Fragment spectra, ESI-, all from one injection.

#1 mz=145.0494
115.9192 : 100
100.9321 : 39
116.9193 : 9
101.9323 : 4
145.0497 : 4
Likely inorganic or metal-containing ion. Estimated probability 0.80. The spectrum may be mixed. Observed at 21.1 min. CE 21.5.

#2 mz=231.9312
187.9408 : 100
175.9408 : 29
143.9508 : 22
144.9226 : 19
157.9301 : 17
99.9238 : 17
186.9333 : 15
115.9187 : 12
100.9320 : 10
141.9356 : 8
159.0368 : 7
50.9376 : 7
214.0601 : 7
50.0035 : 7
Likely inorganic or metal-containing ion. Estimated probability 0.80. Observed at 21.1 min. CE 21.5.

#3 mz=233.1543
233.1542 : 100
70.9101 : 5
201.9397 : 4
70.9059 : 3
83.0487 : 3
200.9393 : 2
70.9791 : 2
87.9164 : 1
Likely inorganic or metal-containing ion. This scan alone may not settle the call. Estimated probability 0.78. Observed at 21.2 min. CE 21.5.

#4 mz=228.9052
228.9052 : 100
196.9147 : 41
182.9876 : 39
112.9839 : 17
Likely inorganic or metal-containing ion. Estimated probability 0.80. Observed at 21.2 min. CE 21.5.

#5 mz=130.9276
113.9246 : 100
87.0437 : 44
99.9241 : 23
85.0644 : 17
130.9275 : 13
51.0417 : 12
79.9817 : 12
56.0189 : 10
Likely inorganic or metal-containing ion. Estimated probability 0.80. The spectrum may be mixed. Observed at 21.3 min. CE 21.5.

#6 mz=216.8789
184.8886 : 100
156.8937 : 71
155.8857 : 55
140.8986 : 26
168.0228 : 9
Likely inorganic or metal-containing ion. Estimated probability 0.80. Observed at 21.3 min. CE 21.5.

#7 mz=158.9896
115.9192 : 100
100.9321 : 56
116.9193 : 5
Likely inorganic or metal-containing ion. Estimated probability 0.80. The spectrum may be mixed. Observed at 21.3 min. CE 21.5.

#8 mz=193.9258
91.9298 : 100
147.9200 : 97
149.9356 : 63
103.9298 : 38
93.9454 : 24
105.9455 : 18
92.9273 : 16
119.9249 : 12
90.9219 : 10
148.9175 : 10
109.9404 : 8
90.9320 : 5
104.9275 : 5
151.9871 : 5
Likely inorganic or metal-containing ion. Estimated probability 0.80. Observed at 21.3 min. CE 21.5.

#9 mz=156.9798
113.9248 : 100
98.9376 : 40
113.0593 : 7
Likely inorganic or metal-containing ion. Estimated probability 0.80. Observed at 21.3 min. CE 21.5.

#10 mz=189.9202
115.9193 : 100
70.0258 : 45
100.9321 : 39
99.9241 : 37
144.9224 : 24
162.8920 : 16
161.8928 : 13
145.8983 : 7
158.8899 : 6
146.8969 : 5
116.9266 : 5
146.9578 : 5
Likely inorganic or metal-containing ion. Estimated probability 0.80. Observed at 21.3 min. CE 21.5.

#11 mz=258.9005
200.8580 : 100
Likely inorganic or metal-containing ion. Estimated probability 0.65. Observed at 21.3 min. CE 21.5.

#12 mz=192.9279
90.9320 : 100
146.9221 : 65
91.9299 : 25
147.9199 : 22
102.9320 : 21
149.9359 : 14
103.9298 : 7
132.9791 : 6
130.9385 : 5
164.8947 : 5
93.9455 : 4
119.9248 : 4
Likely inorganic or metal-containing ion. Estimated probability 0.80. Observed at 21.3 min. CE 21.5.

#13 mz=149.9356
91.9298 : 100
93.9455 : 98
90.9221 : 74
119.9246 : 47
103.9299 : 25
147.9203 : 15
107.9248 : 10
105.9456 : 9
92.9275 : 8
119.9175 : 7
Likely inorganic or metal-containing ion. Estimated probability 0.80. Observed at 21.3 min. CE 21.5.

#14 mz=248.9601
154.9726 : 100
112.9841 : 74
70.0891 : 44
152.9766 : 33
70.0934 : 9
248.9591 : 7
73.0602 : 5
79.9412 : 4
Likely inorganic or metal-containing ion. Estimated probability 0.80. Observed at 21.3 min. CE 21.5.

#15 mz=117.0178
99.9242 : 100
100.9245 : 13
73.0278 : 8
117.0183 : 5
Likely inorganic or metal-containing ion. Estimated probability 0.80. The spectrum may be mixed. Observed at 21.3 min. CE 21.5.

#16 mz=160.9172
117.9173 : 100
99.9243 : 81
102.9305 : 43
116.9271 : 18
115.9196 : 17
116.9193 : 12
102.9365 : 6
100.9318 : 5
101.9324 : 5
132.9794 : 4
Likely inorganic or metal-containing ion. Estimated probability 0.80. The spectrum may be mixed. Observed at 21.3 min. CE 21.5.

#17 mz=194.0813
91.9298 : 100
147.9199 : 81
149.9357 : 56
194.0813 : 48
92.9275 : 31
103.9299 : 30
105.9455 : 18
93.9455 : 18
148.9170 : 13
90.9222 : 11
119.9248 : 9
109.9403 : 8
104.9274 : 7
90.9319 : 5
Likely inorganic or metal-containing ion. Estimated probability 0.80. The spectrum may be mixed. Observed at 21.3 min. CE 21.5.

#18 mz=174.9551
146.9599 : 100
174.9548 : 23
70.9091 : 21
Likely inorganic or metal-containing ion. This scan alone may not settle the call. Estimated probability 0.78. Observed at 21.3 min. CE 21.5.

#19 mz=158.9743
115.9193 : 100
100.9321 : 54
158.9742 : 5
Likely inorganic or metal-containing ion. Estimated probability 0.80. Observed at 21.4 min. CE 21.5.

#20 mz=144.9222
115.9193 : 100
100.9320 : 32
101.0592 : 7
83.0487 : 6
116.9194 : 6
Likely inorganic or metal-containing ion. Estimated probability 0.80. Observed at 21.4 min. CE 21.5.

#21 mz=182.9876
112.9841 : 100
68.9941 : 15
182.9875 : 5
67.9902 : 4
Likely inorganic or metal-containing ion. Estimated probability 0.65. Observed at 21.4 min. CE 21.5.

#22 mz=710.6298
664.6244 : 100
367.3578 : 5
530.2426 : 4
Best ion formula, uncertain: C43H84NO6-. Estimated probability 0.86. Observed at 21.4 min. CE 21.5.
Peaks: m/z 367.3578 C24H47O2- | m/z 664.6244 C42H82NO4- (CH2O2 lost)

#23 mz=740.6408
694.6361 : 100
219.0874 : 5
Composition C44H86NO7-; not identified further. This scan alone may not settle the call. Estimated probability 0.98. Observed at 21.4 min. CE 21.5.
Peaks: m/z 219.0874 C9H15O6- | m/z 694.6361 C43H84NO5- (CH2O2 lost)

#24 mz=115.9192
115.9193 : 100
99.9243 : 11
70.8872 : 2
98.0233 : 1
Likely inorganic or metal-containing ion. This scan alone may not settle the call. Estimated probability 0.78. Observed at 21.4 min. CE 21.5.

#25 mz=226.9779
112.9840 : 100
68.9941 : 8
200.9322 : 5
Likely inorganic or metal-containing ion. This scan alone may not settle the call. Estimated probability 0.78. Observed at 21.4 min. CE 21.5.

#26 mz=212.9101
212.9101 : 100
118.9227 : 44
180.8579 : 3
Likely inorganic or metal-containing ion. Estimated probability 0.80. Observed at 21.4 min. CE 21.5.

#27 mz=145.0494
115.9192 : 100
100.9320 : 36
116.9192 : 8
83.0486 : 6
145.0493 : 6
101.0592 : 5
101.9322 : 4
Likely inorganic or metal-containing ion. Estimated probability 0.80. The spectrum may be mixed. Observed at 21.4 min. CE 21.5.

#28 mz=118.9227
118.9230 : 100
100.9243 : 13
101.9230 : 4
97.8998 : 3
Likely inorganic or metal-containing ion. This scan alone may not settle the call. Estimated probability 0.78. The spectrum may be mixed. Observed at 21.4 min. CE 21.5.

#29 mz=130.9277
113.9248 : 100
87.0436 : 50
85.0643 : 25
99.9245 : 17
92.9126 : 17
Likely inorganic or metal-containing ion. Estimated probability 0.80. The spectrum may be mixed. Observed at 21.5 min. CE 21.5.

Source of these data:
Species: Solanum lycopersicum
MS platform: Thermo Q Exactive Plus Orbitrap
Strain: Moneymaker
Material: roots
Extract: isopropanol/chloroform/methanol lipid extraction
Treatment: control (no waterlogging)
Method: C30 reversed phase, negative mode
Sample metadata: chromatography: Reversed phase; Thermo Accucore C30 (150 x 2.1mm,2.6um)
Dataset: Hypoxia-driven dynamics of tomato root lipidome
